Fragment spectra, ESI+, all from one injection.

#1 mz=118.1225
strong (>30%): 100.1119 [C6H14N+ loss of H2O] 118.1225 [precursor]
medium (5-30%): 58.0652 [C3H8N+ loss of C3H8O] 59.0731 72.0807 [C4H10N+ loss of C2H6O]
weak (<5%): 55.0544 [C4H7+ loss of C2H9NO] 74.0963 [C4H12N+ loss of C2H4O]
Annotation: Likely N,N-Diethylethanolamine, CCN(CC)CCO (C6H15NO, [M+H]+). Likely class: Organonitrogen compounds. Confidence 0.88. Observed at 8.9 min.
Candidates for C6H15NO [M+H]+, with the chance of each: N,N-Diethylethanolamine, CCN(CC)CCO 0.88 | something else 0.12

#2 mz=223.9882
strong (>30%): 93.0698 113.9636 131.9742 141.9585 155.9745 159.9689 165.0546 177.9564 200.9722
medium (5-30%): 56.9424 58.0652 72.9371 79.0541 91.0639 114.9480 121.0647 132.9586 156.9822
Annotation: Reads as inorganic or metal-containing ion. Confidence 0.80. Observed at 8.9 min.

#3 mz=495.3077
strong (>30%): 98.9840 [H4O4P+] 155.0103 [C3H8O5P+]
medium (5-30%): 55.0546 [C4H7+] 57.0337 [C3H5O+] 67.0542 [C5H7+] 69.0701 [C5H9+] 81.0696 [C6H9+] 83.0853 [C6H11+] 93.0693 [C7H9+] 95.0855 [C7H11+] 96.1021 97.8763 173.0209 [C3H10O6P+] 229.0463 [C6H14O7P+] 244.9358 363.0730
Annotation: C24H48O8P+; most likely C24H47O8P as [M+H]+. No structure assigned. Confidence 0.98. Observed at 8.9 min.

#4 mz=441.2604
strong (>30%): 98.9841 [H4O4P+] 155.0102 [C3H8O5P+]
medium (5-30%): 55.0545 [C4H7+] 57.0336 [C3H5O+] 57.0701 [C4H9+] 69.0698 [C5H9+] 83.0854 [C6H11+] 97.1010 [C7H13+] 173.0209 [C3H10O6P+] 229.0469 [C6H14O7P+]
weak (<5%): 81.0697 [C6H9+]
Annotation: Tentatively the lipid LPG O-14:1 (C20H41O8P, [M+H]+). Confidence 0.64. Observed at 8.9 min.

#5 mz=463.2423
strong (>30%): 463.2418 [precursor]
medium (5-30%): 176.9924 [C3H7NaO5P+] 195.0025 [C3H9NaO6P+] 251.0287 [C6H13NaO7P+] 371.1957 [C17H33NaO5P+ loss of C3H8O3]
weak (<5%): 57.0703 [C4H9+] 99.9736 163.1263 165.0909 [C10H13O2+] 182.8300 185.1524 [C11H21O2+] 359.0571
Annotation: Tentatively the lipid LPG O-14:1 (C20H41O8P, [M+Na]+). Confidence 0.59. Observed at 8.9 min.

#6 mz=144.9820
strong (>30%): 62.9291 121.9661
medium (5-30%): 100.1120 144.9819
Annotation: Reads as inorganic or metal-containing ion. Confidence 0.80. Observed at 8.9 min.

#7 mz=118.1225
strong (>30%): 100.1120 [C6H14N+ loss of H2O] 118.1225 [precursor]
medium (5-30%): 58.0651 [C3H8N+ loss of C3H8O] 59.0730 72.0807 [C4H10N+ loss of C2H6O] 74.0963 [C4H12N+ loss of C2H4O]
weak (<5%): 55.0544 [C4H7+ loss of C2H9NO] 91.0672
Annotation: Likely N,N-Diethylethanolamine, CCN(CC)CCO (C6H15NO, [M+H]+). Likely class: Organonitrogen compounds. Confidence 0.88. Observed at 9.0 min.
Candidates for C6H15NO [M+H]+, with the chance of each: N,N-Diethylethanolamine, CCN(CC)CCO 0.88 | something else 0.12

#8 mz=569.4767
strong (>30%): 55.0544 [C4H7+] 67.0542 [C5H7+] 69.0698 [C5H9+] 81.0697 [C6H9+] 83.0854 [C6H11+] 95.0854 [C7H11+] 97.1011 [C7H13+] 109.1011 [C8H13+] 111.1167 [C8H15+] 121.1011 [C9H13+] 135.1167 [C10H15+] 217.1949 [C16H25+] 235.2054 [C16H27O+] 253.2156 [C16H29O2+] 263.2364 [C18H31O+] 281.2470 [C18H33O2+]
medium (5-30%): 93.0698 [C7H9+] 133.1010 [C10H13+]
Annotation: Tentative composition C34H65O6+. Confidence 0.85. Observed at 9.0 min.

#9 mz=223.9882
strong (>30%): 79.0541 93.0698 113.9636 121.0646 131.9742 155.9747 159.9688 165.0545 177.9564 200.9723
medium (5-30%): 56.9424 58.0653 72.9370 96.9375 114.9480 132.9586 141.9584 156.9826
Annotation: Reads as inorganic or metal-containing ion. Confidence 0.80. Observed at 9.0 min.

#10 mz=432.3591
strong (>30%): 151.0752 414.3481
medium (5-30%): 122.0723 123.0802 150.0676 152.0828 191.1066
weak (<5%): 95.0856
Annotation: Losses from the precursor: H2O to 414.3481. Low-mass fragments fit 123.0802 C8H11O+. Formula candidates: C24H51NO3P+ (94% of fragment height); C26H46N3O2+ (94% of fragment height). Observed at 9.0 min.

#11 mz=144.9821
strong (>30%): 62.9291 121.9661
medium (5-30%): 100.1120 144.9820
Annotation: Reads as inorganic or metal-containing ion. Confidence 0.80. Observed at 9.0 min.

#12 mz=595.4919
strong (>30%): 67.0543 [C5H7+] 81.0698 [C6H9+] 95.0854 [C7H11+] 107.0856 [C8H11+] 109.1012 [C8H13+] 121.1010 [C9H13+] 279.2317 [C18H31O2+] 577.4821 [C36H65O5+ loss of H2O]
medium (5-30%): 55.0545 [C4H7+] 69.0698 [C5H9+] 79.0542 [C6H7+] 93.0698 [C7H9+] 105.0699 [C8H9+] 123.1168 [C9H15+] 135.1171 [C10H15+] 147.1170 [C11H15+] 261.2206 [C18H29O+] 297.2417 [C18H33O3+]
Annotation: Tentative composition C36H67O6+. Confidence 0.61. Observed at 9.0 min.

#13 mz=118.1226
strong (>30%): 100.1120 [C6H14N+ loss of H2O] 118.1225 [precursor]
medium (5-30%): 58.0653 [C3H8N+ loss of C3H8O] 59.0731 72.0807 [C4H10N+ loss of C2H6O] 74.0963 [C4H12N+ loss of C2H4O]
weak (<5%): 55.0544 [C4H7+ loss of C2H9NO] 86.0964 [C5H12N+ loss of CH4O]
Annotation: [M+H]+ of C6H15NO; best candidate, uncertain: N,N-Diethylethanolamine, CCN(CC)CCO. Confidence 0.60. Observed at 9.0 min.
Candidates for C6H15NO [M+H]+, with the chance of each: N,N-Diethylethanolamine, CCN(CC)CCO 0.60 | something else 0.40

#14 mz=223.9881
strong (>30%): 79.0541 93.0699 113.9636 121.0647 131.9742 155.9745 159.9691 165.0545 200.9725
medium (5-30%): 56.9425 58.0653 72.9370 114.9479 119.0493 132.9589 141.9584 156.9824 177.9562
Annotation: Reads as inorganic or metal-containing ion. Confidence 0.80. Observed at 9.0 min.

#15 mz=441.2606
strong (>30%): 98.9841 [H4O4P+] 155.0103 [C3H8O5P+]
medium (5-30%): 57.0336 [C3H5O+] 57.0700 [C4H9+] 69.0699 [C5H9+] 83.0854 [C6H11+] 97.1011 [C7H13+] 173.0208 [C3H10O6P+] 229.0470 [C6H14O7P+]
weak (<5%): 55.0544 [C4H7+] 71.0854 [C5H11+] 81.0696 [C6H9+] 111.1166 [C8H15+]
Annotation: Tentatively the lipid LPG O-14:1 (C20H41O8P, [M+H]+). Confidence 0.64. Observed at 9.0 min.

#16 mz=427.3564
strong (>30%): 69.0699 [C5H9+] 165.0911 [C10H13O2+]
medium (5-30%): 55.0545 [C4H7+] 57.0702 [C4H9+] 81.0701 [C6H9+] 83.0855 [C6H11+] 95.0854 [C7H11+] 97.1006 [C7H13+] 107.0850 [C8H11+] 149.0963 [C10H13O+] 163.1122 [C11H15O+] 177.0908 [C11H13O2+] 203.1064 [C13H15O2+] 205.1231 274.0186 364.9717 373.3760 427.3550 [precursor]
Annotation: C29H47O2+; most likely C29H46O2 as [M+H]+. No structure assigned. Confidence 0.85. Observed at 9.1 min.
Candidates for C29H46O2 [M+H]+, with the chance of each: CC(C)=CCCC(C)=CCCC(C)CCCC1(C)CCc2c(C)c(O)c(C)c(C)c2O1 0.49 | something else 0.51

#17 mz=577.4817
strong (>30%): 67.0543 [C5H7+] 81.0698 [C6H9+] 93.0698 [C7H9+] 95.0854 [C7H11+] 109.1011 [C8H13+] 577.4821 [precursor]
medium (5-30%): 55.0545 [C4H7+] 69.0699 [C5H9+] 79.0542 [C6H7+] 83.0853 [C6H11+] 105.0697 [C8H9+] 107.0855 [C8H11+] 119.0855 [C9H11+] 121.1012 [C9H13+] 123.1166 [C9H15+] 135.1167 [C10H15+] 261.2209 [C18H29O+] 279.2319 [C18H31O2+]
Annotation: Ion formula C36H65O5+; adduct and structure open. A better scan would help confirm this. Confidence 0.90. Observed at 9.1 min.

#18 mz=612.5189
strong (>30%): 67.0543 [C5H7+] 81.0698 [C6H9+] 95.0853 [C7H11+] 279.2320 [C18H31O2+] 577.4811 [C36H65O5+ loss of H2O + NH3]
medium (5-30%): 55.0544 [C4H7+] 69.0698 [C5H9+] 79.0541 [C6H7+] 83.0853 [C6H11+] 93.0698 [C7H9+] 107.0854 [C8H11+] 109.1012 [C8H13+] 121.1011 [C9H13+] 123.1165 [C9H15+] 135.1163 [C10H15+] 147.1164 [C11H15+] 261.2204 [C18H29O+] 297.2409 [C18H33O3+]
Annotation: Tentative composition C36H70NO6+. Observed at 9.1 min.

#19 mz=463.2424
strong (>30%): 463.2423 [precursor]
medium (5-30%): 91.0672 165.0914 [C10H13O2+] 176.9924 [C3H7NaO5P+] 195.0034 [C3H9NaO6P+] 251.0286 [C6H13NaO7P+]
weak (<5%): 51.0771 153.9904
Annotation: Tentatively the lipid LPG O-14:1 (C20H41O8P, [M+Na]+). A better scan would help confirm this. Confidence 0.57. Observed at 9.1 min.

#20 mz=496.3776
strong (>30%): 300.2317 [C20H30NO+]
medium (5-30%): 67.0540 [C5H7+] 81.0698 [C6H9+] 95.0855 [C7H11+] 98.9842 155.0101 174.0914 [C11H12NO+] 188.1068 [C12H14NO+] 202.1234 [C13H16NO+] 215.1302 228.1371 [C15H18NO+] 230.1542 [C15H20NO+] 242.1531 [C16H20NO+] 284.2004 [C19H26NO+] 496.3769 [precursor]
weak (<5%): 218.1532 [C14H20NO+] 398.2682 [C25H36NO3+ loss of C7H14] 481.3525
Annotation: Tentative composition C32H50NO3+. A better scan would help confirm this. Confidence 0.68. Observed at 9.1 min.

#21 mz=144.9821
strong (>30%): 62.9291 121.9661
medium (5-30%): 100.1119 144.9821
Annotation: Reads as inorganic or metal-containing ion. Confidence 0.80. Observed at 9.1 min.

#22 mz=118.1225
strong (>30%): 100.1119 [C6H14N+ loss of H2O] 118.1225 [precursor]
medium (5-30%): 58.0652 [C3H8N+ loss of C3H8O] 72.0807 [C4H10N+ loss of C2H6O] 74.0962 [C4H12N+ loss of C2H4O]
weak (<5%): 55.0543 [C4H7+ loss of C2H9NO] 59.0731 73.0647 [C4H9O+ loss of C2H7N] 86.0963 [C5H12N+ loss of CH4O]
Annotation: Likely N,N-Diethylethanolamine, CCN(CC)CCO (C6H15NO, [M+H]+). Confidence 0.89. Observed at 9.1 min.
Candidates for C6H15NO [M+H]+, with the chance of each: N,N-Diethylethanolamine, CCN(CC)CCO 0.89 | something else 0.11

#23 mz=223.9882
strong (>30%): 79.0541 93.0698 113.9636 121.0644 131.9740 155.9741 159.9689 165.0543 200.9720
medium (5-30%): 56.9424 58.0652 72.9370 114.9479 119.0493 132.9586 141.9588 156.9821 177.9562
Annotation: Reads as inorganic or metal-containing ion. Confidence 0.80. Observed at 9.1 min.

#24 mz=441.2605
strong (>30%): 98.9841 [H4O4P+] 155.0101 [C3H8O5P+]
medium (5-30%): 57.0337 [C3H5O+] 57.0700 [C4H9+] 69.0700 [C5H9+] 83.0855 [C6H11+] 97.1009 [C7H13+] 173.0206 [C3H10O6P+] 229.0467 [C6H14O7P+]
weak (<5%): 75.0441 [C3H7O2+] 111.1169 [C8H15+]
Annotation: Tentatively the lipid LPG O-14:1 (C20H41O8P, [M+H]+). Confidence 0.64. Observed at 9.1 min.

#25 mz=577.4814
strong (>30%): 67.0543 [C5H7+] 81.0697 [C6H9+] 95.0854 [C7H11+] 109.1011 [C8H13+] 279.2320 [C18H31O2+] 577.4822 [precursor]
medium (5-30%): 55.0544 [C4H7+] 69.0699 [C5H9+] 79.0541 [C6H7+] 83.0852 [C6H11+] 91.0540 [C7H7+] 93.0698 [C7H9+] 105.0696 [C8H9+] 107.0855 [C8H11+] 121.1010 [C9H13+] 123.1167 [C9H15+] 135.1165 [C10H15+] 147.1167 [C11H15+]
Annotation: Tentative composition C36H65O5+. A better scan would help confirm this. Confidence 0.87. Observed at 9.1 min.

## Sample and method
Source: Mus musculus
MS platform: Q Exactive
Preparation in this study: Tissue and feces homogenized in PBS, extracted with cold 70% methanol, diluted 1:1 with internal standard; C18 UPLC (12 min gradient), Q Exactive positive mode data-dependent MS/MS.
Genotype: heterozygous Baat knockout
Extract: 70% methanol
Material: feces
Title: BAAT knockout mouse metabolome
